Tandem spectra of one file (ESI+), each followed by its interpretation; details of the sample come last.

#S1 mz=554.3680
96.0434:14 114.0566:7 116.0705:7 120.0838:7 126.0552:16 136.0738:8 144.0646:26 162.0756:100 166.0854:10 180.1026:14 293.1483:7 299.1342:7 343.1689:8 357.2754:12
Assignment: Best ion formula, uncertain: C30H52NO8+. Confidence 0.53. Retention 313 s.
Peak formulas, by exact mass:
96.0434: C5H6NO+
116.0705: C5H10NO2+
126.0552: C6H8NO2+
144.0646: C6H10NO3+
162.0756: C6H12NO4+
166.0854: C9H12NO2+
180.1026: C10H14NO2+
357.2754: C24H37O2+

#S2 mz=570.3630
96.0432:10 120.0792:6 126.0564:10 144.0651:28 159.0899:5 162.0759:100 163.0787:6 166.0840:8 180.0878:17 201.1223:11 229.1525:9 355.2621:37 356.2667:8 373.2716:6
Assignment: Low-mass fragments fit 144.0651 C6H10NO3+. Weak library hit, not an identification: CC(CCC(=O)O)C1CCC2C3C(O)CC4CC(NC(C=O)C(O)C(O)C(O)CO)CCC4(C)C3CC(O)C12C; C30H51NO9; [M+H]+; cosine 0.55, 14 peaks. Retention 302 s.

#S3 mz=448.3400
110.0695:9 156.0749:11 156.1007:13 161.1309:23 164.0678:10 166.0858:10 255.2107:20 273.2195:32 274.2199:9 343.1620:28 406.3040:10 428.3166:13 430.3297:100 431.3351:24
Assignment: Best ion formula, uncertain: C27H46NO4+. Likely class: Steroids and steroid derivatives. Confidence 0.80. Retention 345 s.
Peak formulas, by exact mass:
156.1007: C8H14NO2+
161.1309: C12H17+
166.0858: C9H12NO2+
255.2107: C19H27+
273.2195: C19H29O+
430.3297: C27H44NO3+ (H2O lost)

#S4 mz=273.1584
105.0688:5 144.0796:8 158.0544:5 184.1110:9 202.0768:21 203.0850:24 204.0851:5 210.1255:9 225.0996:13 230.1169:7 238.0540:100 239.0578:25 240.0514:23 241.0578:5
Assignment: Best ion formula, uncertain: C16H21N2O2+. This scan alone may not settle the call. Much of the strong signal is not assigned to this ion. Retention 300 s.

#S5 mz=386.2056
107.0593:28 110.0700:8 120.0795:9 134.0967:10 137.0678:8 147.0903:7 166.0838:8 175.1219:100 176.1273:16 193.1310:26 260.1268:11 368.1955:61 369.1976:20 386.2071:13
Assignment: Likely formula C21H27N3O4 ([M+H]+, ion C21H28N3O4+). Likely class: Carboxylic acids and derivatives. Confidence 0.87. Retention 273 s.
Peak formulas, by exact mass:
107.0593: C6H7N2+
110.0700: C5H8N3+
120.0795: C8H10N+
134.0967: C9H12N+
147.0903: C9H11N2+
175.1219: C11H15N2+
260.1268: C15H18NO3+
368.1955: C21H26N3O3+ (H2O lost)
386.2071: C21H28N3O4+ precursor

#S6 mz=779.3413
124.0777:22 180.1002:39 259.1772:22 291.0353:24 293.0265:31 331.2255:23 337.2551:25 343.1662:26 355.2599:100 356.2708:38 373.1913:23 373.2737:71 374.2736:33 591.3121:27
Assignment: Not annotated. Retention 332 s.

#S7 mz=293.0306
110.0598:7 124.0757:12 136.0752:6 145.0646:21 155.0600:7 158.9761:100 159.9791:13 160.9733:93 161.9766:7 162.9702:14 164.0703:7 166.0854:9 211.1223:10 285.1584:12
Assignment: Likely calcium adduct ion: CaC10H14O6Na+. Confidence 0.53. Retention 324 s.

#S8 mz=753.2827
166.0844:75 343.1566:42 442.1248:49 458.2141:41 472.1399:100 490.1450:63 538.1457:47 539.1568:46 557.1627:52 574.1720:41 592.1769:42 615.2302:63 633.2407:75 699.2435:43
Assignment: No annotation. Retention 273 s.

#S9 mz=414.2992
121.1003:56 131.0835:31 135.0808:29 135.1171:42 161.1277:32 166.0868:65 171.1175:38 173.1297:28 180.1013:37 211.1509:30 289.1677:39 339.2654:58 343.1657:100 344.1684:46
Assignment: Best ion formula, uncertain: C26H40NO3+. Much of the strong signal is not assigned to this ion. Retention 345 s.

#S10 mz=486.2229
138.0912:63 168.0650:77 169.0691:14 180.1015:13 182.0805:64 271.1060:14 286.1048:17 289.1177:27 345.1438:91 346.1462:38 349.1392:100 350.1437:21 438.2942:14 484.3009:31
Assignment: Candidate ion formulas, none certain: C23H37NO8P+ (score 0.08, explains 81%). Retention 294 s.

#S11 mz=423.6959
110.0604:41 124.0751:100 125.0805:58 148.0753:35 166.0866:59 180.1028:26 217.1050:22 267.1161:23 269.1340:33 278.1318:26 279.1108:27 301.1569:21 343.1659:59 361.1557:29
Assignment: Low-mass fragments fit 110.0604 C6H8NO+. Retention 327 s.

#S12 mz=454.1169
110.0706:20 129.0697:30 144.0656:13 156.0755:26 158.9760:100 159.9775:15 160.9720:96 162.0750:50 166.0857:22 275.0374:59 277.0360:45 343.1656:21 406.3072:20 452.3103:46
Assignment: Low-mass fragments fit 144.0656 C6H10NO3+, 129.0697 C10H9+. Retention 346 s.

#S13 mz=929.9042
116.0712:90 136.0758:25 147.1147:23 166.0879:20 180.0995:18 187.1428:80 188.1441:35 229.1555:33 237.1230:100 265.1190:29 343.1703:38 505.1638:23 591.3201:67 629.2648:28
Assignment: Low-mass fragments fit 136.0758 C8H10NO+, 116.0712 C5H10NO2+. Often a marker: 136.0758 (tyrosine immonium); isomers are possible. Retention 321 s.

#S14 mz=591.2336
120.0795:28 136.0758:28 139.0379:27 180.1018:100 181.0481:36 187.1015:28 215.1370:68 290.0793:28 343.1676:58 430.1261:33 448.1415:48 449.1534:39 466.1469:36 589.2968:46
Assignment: Low-mass fragments fit 136.0758 C8H10NO+. Often a marker: 136.0758 (tyrosine immonium); isomers are possible. Retention 278 s.

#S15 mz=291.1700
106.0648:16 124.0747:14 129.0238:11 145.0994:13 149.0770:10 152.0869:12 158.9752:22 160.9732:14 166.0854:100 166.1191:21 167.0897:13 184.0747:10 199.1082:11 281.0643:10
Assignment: Likely formula C16H22N2O3 ([M+H]+, ion C16H23N2O3+). Confidence 0.84. Retention 311 s.
Peak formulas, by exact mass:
106.0648: C7H8N+
124.0747: C7H10NO+
166.0854: C9H12NO2+
199.1082: C9H15N2O3+ (C7H8 lost)

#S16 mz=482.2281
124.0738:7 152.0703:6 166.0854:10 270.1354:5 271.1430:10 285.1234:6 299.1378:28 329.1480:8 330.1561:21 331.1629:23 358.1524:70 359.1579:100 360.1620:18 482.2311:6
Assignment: Likely formula C26H31N3O6 ([M+H]+, ion C26H32N3O6+). Likely class: Tetrapyrroles and derivatives. Confidence 0.77. Retention 342 s.
Peak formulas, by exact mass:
152.0703: C8H10NO2+
166.0854: C9H12NO2+
271.1430: C16H19N2O2+
285.1234: C16H17N2O3+
299.1378: C17H19N2O3+
329.1480: C18H21N2O4+
330.1561: C18H22N2O4+•
331.1629: C18H23N2O4+
358.1524: C19H22N2O5+•
359.1579: C19H23N2O5+
482.2311: C26H32N3O6+ precursor

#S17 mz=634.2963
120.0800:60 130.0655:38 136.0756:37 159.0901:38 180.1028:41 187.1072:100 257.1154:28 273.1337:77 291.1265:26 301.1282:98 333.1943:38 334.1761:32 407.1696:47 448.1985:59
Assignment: Low-mass fragments fit 130.0655 C9H8N+, 120.0800 C8H10N+. Often a marker: 130.0655 (indole methylene), 120.0800 (phenylalanine immonium); isomers are possible. Retention 278 s.

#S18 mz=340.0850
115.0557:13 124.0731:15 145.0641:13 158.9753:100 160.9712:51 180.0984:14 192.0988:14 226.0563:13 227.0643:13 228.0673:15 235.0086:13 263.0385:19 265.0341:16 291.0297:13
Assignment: Unassigned. Retention 286 s.

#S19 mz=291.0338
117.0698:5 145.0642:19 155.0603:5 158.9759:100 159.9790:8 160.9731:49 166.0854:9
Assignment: Best ion formula, uncertain: C16H13Cl2O+. Confidence 0.89. Retention 334 s.
Peak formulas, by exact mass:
117.0698: C9H9+
145.0642: C10H9O+
158.9759: C7H5Cl2+

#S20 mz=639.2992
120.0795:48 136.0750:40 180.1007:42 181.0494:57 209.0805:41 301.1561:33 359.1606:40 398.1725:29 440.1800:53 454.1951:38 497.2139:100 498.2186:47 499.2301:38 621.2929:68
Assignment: Best ion formula, uncertain: C33H43N4O9+. This scan alone may not settle the call. Confidence 0.75. Retention 278 s.
Peak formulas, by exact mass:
120.0795: C8H10N+
136.0750: C8H10NO+
180.1007: C10H14NO2+
440.1800: C23H26N3O6+
454.1951: C24H28N3O6+
497.2139: C28H33O8+
499.2301: C28H35O8+
621.2929: C33H41N4O8+ (H2O lost)

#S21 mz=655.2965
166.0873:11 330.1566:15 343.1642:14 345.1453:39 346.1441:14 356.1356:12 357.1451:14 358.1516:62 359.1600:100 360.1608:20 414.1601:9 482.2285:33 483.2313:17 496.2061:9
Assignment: Candidate ion formulas, none certain: C33H43N4O10+ (score 0.13, explains 96%). Retention 340 s.

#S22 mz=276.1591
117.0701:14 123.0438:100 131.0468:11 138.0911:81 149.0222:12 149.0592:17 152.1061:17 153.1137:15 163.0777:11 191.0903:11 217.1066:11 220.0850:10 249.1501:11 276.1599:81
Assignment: Likely formula C16H21NO3 ([M+H]+, ion C16H22NO3+). Confidence 0.81. Retention 326 s.
Peak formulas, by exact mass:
117.0701: C9H9+
123.0438: C7H7O2+
138.0911: C8H12NO+
149.0222: C8H5O3+
149.0592: C9H9O2+
152.1061: C9H14NO+
276.1599: C16H22NO3+ precursor

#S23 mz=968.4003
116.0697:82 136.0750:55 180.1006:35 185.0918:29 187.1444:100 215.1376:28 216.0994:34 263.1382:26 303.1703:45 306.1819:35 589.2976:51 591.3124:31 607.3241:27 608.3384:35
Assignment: Low-mass fragments fit 116.0697 C5H10NO2+. Retention 313 s.

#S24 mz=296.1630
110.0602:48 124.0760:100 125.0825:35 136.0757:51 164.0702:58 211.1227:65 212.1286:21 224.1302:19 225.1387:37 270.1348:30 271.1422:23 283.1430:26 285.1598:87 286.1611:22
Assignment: Low-mass fragments fit 124.0760 C7H10NO+, 110.0602 C6H8NO+. Retention 316 s.

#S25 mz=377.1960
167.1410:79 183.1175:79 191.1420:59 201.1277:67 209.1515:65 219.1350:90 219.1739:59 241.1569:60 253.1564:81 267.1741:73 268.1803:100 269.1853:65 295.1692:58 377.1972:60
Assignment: Likely formula C21H28O6 ([M+H]+, ion C21H29O6+). Confidence 0.76. Retention 342 s.
Peak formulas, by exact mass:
183.1175: C14H15+
191.1420: C13H19O+
201.1277: C14H17O+
209.1515: C13H21O2+
219.1739: C15H23O+
241.1569: C17H21O+
253.1564: C18H21O+
267.1741: C19H23O+
268.1803: C19H24O+•
295.1692: C20H23O2+ (CH6O4 lost)
377.1972: C21H29O6+ precursor

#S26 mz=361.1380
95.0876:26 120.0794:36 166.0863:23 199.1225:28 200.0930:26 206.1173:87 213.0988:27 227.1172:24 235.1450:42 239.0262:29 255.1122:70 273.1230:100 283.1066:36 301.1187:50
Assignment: Candidate ion formulas, none certain: C18H21N2O6+ (score 0.57, explains 83%). The first would be C18H20N2O6 as [M+H]+. Assuming C18H21N2O6+: fragment formulas: 301.1187 C16H17N2O4+, 283.1066 C16H15N2O3+, 273.1230 C15H17N2O3+, 255.1122 C15H15N2O2+, 227.1172 C14H15N2O+, 206.1173 C12H16NO2+, 199.1225 C13H15N2+, 166.0863 C9H12NO2+, 120.0794 C8H10N+. Retention 277 s.

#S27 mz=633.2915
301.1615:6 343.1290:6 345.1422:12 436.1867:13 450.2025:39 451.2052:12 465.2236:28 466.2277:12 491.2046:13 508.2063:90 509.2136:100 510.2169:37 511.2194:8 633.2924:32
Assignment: Best ion formula, uncertain: C34H41N4O8+. Confidence 0.59. Retention 312 s.
Peak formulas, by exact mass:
343.1290: C18H19N2O5+
345.1422: C18H21N2O5+
491.2046: C29H31O7+
508.2063: C27H30N3O7+
509.2136: C29H33O8+
633.2924: C34H41N4O8+ precursor

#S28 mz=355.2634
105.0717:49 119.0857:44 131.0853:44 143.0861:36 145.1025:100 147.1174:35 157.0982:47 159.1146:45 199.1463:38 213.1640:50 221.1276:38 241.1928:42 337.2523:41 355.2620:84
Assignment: Composition C24H35O2+; not identified further. Retention 305 s.

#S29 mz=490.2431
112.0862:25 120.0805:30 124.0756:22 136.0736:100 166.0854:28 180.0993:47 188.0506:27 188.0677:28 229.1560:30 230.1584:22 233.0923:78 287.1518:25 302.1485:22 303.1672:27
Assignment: Low-mass fragments fit 120.0805 C8H10N+. Often a marker: 120.0805 (phenylalanine immonium); isomers are possible. Retention 285 s.

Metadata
Listed for the study as a whole: Homo sapiens, Rattus norvegicus
Acquired on: maXis
Preparation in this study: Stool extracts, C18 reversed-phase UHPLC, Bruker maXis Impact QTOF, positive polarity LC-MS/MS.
Material: stool
Method: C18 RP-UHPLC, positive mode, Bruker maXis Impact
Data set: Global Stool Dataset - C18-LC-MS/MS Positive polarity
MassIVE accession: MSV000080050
